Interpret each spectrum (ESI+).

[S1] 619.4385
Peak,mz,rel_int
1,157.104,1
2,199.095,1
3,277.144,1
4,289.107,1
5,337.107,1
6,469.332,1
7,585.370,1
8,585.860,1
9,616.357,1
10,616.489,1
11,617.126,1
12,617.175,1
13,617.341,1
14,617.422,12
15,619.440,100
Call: Best ion formula, uncertain: C31H64NaO10+. Another ion of the same compound would help confirm this. Eluted at 6.4 min.

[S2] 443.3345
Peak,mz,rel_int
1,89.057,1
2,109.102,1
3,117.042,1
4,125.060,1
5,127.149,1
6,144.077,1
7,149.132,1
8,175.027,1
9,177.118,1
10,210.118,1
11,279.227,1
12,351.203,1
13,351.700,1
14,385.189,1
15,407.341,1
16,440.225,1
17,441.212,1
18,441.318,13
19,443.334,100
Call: Best ion formula, uncertain: C23H48NaO6+. Another ion of the same compound would help confirm this. Eluted at 6.4 min.

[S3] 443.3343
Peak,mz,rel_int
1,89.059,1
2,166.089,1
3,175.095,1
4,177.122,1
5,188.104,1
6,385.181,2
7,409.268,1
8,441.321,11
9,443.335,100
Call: Best ion formula, uncertain: C23H48NaO6+. Another ion of the same compound would help confirm this. Eluted at 6.5 min.

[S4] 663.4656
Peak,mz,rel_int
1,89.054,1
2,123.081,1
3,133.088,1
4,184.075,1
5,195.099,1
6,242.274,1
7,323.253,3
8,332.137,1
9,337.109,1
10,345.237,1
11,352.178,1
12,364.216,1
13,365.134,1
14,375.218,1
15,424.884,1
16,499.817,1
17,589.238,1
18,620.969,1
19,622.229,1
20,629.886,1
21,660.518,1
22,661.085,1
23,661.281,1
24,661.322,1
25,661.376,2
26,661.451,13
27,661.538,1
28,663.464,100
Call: Best ion formula, uncertain: C33H68NaO11+. Another ion of the same compound would help confirm this. Eluted at 6.4 min.

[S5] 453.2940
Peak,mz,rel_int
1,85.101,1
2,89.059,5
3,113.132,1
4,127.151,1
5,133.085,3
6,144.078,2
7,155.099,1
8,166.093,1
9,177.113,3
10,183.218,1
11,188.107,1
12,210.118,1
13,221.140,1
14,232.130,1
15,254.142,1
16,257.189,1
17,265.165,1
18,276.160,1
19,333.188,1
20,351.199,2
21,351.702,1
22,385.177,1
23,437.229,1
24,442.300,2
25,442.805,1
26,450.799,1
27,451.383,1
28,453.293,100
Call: Low-mass fragments fit 113.132 C8H17+, 89.059 C4H9O2+, 85.101 C6H13+. Possible markers: 89.059 (polyethylene glycol unit). Eluted at 6.5 min.

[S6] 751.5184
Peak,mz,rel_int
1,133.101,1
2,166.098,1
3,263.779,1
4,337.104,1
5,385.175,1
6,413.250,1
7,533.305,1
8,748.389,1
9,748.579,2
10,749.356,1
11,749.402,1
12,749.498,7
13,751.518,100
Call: Best ion formula, uncertain: C37H76NaO13+. Another ion of the same compound would help confirm this. Eluted at 6.4 min.

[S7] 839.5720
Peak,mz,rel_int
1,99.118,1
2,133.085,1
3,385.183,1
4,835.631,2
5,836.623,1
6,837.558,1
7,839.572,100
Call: Best ion formula, uncertain: C41H84NaO15+. Another ion of the same compound would help confirm this. Eluted at 6.5 min.

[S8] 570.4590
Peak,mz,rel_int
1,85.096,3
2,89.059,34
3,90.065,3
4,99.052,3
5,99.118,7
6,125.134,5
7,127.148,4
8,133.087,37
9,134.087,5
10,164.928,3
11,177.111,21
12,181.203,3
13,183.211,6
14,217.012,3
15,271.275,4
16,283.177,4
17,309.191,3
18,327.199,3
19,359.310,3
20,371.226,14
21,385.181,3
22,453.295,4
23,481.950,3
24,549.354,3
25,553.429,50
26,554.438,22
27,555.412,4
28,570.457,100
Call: Low-mass fragments fit 127.148 C9H19+, 89.059 C4H9O2+. Possible markers: 89.059 (polyethylene glycol unit). Eluted at 6.5 min.

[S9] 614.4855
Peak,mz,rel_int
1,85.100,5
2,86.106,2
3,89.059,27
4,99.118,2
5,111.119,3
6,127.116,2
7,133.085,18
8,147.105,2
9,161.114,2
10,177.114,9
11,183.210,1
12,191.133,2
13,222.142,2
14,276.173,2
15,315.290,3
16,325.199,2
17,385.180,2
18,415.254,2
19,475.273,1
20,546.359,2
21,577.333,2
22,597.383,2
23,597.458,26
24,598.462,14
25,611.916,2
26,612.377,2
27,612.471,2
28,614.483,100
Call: Best ion formula, uncertain: C31H68NO10+. A better scan would help confirm this. Eluted at 6.5 min.
Annotated peaks: 85.100 C6H13+ | 89.059 C4H9O2+ | 99.118 C7H15+ | 177.114 C11H15NO+• | 183.210 C13H27+ | 315.290 C19H39O3+ | 325.199 C18H29O5+ | 415.254 C18H39O10+ | 597.458 C31H65O10+ (loss of NH3) | 614.483 C31H68NO10+ precursor

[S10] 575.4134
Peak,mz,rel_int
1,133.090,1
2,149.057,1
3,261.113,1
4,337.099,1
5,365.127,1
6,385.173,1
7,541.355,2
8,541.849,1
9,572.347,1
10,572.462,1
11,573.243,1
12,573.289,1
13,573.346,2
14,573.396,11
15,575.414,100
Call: Best ion formula, uncertain: C29H60NaO9+. Another ion of the same compound would help confirm this. Eluted at 6.4 min.

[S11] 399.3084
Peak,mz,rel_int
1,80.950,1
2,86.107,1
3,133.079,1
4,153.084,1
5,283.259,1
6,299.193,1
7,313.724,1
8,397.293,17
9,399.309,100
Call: Best ion formula, uncertain: C21H44NaO5+. Another ion of the same compound would help confirm this. Eluted at 6.4 min.

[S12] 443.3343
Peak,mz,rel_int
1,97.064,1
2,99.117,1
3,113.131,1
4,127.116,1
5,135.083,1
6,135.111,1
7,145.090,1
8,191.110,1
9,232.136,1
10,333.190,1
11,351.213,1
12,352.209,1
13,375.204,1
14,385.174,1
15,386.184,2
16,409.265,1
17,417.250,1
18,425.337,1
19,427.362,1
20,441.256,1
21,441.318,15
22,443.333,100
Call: Best ion formula, uncertain: C23H48NaO6+. Another ion of the same compound would help confirm this. Eluted at 6.4 min.

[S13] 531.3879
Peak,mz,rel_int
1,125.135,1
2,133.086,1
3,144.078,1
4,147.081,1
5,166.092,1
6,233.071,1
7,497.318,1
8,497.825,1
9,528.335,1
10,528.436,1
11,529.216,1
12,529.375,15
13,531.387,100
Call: Best ion formula, uncertain: C27H56NaO8+. Another ion of the same compound would help confirm this. Eluted at 6.4 min.

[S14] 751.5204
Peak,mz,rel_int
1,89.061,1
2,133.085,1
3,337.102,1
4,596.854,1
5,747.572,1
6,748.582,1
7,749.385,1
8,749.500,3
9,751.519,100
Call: Best ion formula, uncertain: C37H76NaO13+. Another ion of the same compound would help confirm this. Eluted at 6.4 min.

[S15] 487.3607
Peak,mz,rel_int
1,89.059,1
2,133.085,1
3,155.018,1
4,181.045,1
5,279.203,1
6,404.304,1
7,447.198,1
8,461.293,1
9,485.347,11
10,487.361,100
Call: Best ion formula, uncertain: C25H52NaO7+. Another ion of the same compound would help confirm this. Eluted at 6.4 min.

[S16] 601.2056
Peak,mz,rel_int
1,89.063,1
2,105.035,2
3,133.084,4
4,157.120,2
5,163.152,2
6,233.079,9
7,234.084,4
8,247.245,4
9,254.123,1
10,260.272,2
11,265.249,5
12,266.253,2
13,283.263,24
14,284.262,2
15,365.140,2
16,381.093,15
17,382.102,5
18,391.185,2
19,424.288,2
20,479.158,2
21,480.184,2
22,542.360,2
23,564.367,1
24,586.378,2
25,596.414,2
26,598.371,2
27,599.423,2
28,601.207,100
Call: Best ion formula, uncertain: C32H34NaO10+. A better scan would help confirm this. Eluted at 6.3 min.

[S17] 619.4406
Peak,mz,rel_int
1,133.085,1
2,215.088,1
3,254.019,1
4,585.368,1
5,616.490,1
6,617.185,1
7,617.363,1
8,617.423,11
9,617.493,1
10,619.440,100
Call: Best ion formula, uncertain: C31H64NaO10+. Another ion of the same compound would help confirm this. Eluted at 6.4 min.

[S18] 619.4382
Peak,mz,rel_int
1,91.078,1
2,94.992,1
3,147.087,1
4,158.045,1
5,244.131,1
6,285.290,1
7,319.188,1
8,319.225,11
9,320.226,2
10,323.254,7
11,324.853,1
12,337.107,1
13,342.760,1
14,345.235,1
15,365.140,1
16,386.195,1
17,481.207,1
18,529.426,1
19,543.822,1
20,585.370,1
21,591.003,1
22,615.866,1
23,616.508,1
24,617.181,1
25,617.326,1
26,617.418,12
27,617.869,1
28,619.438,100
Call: Best ion formula, uncertain: C31H64NaO10+. Another ion of the same compound would help confirm this. Eluted at 6.4 min.
Annotated peaks: 323.254 C18H36NaO3+ | 365.140 C13H26NaO10+ | 619.438 C31H64NaO10+ precursor

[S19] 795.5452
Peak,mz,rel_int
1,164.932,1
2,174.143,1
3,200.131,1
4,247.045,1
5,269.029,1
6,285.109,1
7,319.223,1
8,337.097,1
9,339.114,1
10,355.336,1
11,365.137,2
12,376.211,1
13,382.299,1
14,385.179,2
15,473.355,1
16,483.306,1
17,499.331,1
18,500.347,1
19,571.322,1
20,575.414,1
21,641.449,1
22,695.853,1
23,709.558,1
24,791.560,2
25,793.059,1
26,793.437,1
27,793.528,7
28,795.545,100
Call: Best ion formula, uncertain: C39H80NaO14+. Another ion of the same compound would help confirm this. Eluted at 6.4 min.

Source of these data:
Organism: Homo sapiens
Instrument: maXis
Material: feces
Title: Danone fermentation study
